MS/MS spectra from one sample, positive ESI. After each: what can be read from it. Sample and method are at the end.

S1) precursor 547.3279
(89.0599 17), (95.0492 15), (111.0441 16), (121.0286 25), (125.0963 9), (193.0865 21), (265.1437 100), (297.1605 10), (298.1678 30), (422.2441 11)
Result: Candidate ion formulas, none certain: C32H43N4O4+ 0.15. Low-mass fragments fit 111.0441 C6H7O2+, 95.0492 C6H7O+, 89.0599 C4H9O2+. Often a marker: 89.0599 (polyethylene glycol unit); isomers are possible. Retention 245 s.

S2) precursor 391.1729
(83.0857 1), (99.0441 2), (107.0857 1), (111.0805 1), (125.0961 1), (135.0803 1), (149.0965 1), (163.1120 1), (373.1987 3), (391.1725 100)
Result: Best ion formula, uncertain: C19H28NaO7+. A better scan would help confirm this. Estimated probability 0.77. Retention 245 s.

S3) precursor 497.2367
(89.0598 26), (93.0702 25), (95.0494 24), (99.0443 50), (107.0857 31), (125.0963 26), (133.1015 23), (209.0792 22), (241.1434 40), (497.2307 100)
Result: Candidate ion formulas, none certain: C25H37O10+ 0.32. Low-mass fragments fit 107.0857 C8H11+, 99.0443 C5H7O2+, 89.0598 C4H9O2+. Often a marker: 89.0598 (polyethylene glycol unit); isomers are possible. Retention 248 s.

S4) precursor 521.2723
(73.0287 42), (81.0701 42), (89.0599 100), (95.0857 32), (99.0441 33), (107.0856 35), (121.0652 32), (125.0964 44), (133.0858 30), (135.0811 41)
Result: Best ion formula, uncertain: C24H37N6O7+. The call may need more than this one scan. Estimated probability 0.73. Retention 248 s.

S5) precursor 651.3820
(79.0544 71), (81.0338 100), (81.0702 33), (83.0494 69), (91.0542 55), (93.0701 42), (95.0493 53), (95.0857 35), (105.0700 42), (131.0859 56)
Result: Candidate ion formulas, none certain: C46H51O3+ 0.12; C39H56O6P+ 0.12. Low-mass fragments fit 83.0494 C5H7O+, 81.0338 C5H5O+, 79.0544 C6H7+. Retention 249 s.

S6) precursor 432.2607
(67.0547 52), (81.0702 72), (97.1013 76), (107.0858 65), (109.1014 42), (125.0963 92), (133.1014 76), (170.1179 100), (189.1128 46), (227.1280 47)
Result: Fragment formulas: 170.1179 C9H16NO2+, 133.1014 C10H13+. Likely formula C21H37NO8 ([M+H]+, ion C21H38NO8+). Estimated probability 0.87. Retention 252 s.

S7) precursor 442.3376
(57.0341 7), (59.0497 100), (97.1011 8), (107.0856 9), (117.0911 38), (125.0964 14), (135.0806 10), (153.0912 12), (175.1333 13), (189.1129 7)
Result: Fragments: 117.0911 C6H13O2+, 59.0497 C3H7O+. Tentatively PPG (7), CC(O)COC(C)COC(C)COC(C)COC(C)COC(C)COC(C)CO (C21H44O8, [M+NH4]+). Likely class: Organooxygen compounds. Estimated probability 0.69. Retention 253 s.
Ranked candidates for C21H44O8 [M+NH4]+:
- PPG (7), CC(O)COC(C)COC(C)COC(C)COC(C)COC(C)COC(C)CO: 69%
- CC(O)COCC(C)OCC(C)OCC(C)OCC(C)OCC(C)OCC(C)O: 5%
- not listed: 26%

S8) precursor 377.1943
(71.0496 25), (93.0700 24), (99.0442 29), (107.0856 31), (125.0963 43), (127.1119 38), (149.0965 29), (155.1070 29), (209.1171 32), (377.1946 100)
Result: Best ion formula, uncertain: C19H30NaO6+. This ion alone may not settle the call. Estimated probability 0.84. Retention 253 s.

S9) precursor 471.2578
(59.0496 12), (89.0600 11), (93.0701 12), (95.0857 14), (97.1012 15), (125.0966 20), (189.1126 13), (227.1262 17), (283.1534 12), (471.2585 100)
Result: Low-mass fragments fit 97.1012 C7H13+, 95.0857 C7H11+, 59.0496 C3H7O+. Retention 253 s.

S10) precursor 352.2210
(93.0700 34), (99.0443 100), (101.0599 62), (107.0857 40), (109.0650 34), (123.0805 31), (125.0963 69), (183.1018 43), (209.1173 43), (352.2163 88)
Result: Low-mass fragments fit 107.0857 C8H11+, 101.0599 C5H9O2+, 99.0443 C5H7O2+. Retention 253 s.

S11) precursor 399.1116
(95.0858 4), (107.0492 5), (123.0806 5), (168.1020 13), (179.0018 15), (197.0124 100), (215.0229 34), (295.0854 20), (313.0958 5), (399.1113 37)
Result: Candidate ion formulas, none certain: C19H19N4O4S+ 0.45. Low-mass fragments fit 107.0492 C7H7O+. Retention 254 s.

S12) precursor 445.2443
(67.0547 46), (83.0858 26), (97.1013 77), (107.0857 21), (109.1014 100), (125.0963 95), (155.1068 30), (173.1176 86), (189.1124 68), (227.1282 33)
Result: Peaks explained: 227.1282 C12H19O4+, 189.1124 C9H17O4+, 173.1176 C9H17O3+, 109.1014 C8H13+, 97.1013 C7H13+, 67.0547 C5H7+. Likely formula C22H36O9 ([M+H]+, ion C22H37O9+). Estimated probability 0.72. Retention 257 s.

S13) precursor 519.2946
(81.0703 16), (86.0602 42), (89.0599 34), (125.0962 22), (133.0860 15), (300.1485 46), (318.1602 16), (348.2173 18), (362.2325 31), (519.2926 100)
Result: Low-mass fragments fit 89.0599 C4H9O2+, 86.0602 C4H8NO+, 81.0703 C6H9+. Often a marker: 89.0599 (polyethylene glycol unit); isomers are possible. Retention 257 s.

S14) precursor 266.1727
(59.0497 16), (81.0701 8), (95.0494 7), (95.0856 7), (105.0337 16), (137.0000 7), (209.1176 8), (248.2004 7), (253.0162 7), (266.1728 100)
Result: Best ion formula, uncertain: C13H25NNaO3+. This ion alone may not settle the call. Estimated probability 0.88. Retention 258 s.

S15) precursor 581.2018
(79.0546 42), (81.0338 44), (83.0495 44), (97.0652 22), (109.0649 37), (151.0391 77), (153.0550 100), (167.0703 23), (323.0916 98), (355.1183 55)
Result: Best ion formula, uncertain: C31H33O11+. A better scan would help confirm this. Estimated probability 0.77. Retention 259 s.

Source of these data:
Organism: Homo sapiens
Mass spectrometer: Q Exactive
Extract: 90% ethanol
Swab type: S3
Method: C18 RP-UHPLC Q Exactive positive
Material: feces
Project: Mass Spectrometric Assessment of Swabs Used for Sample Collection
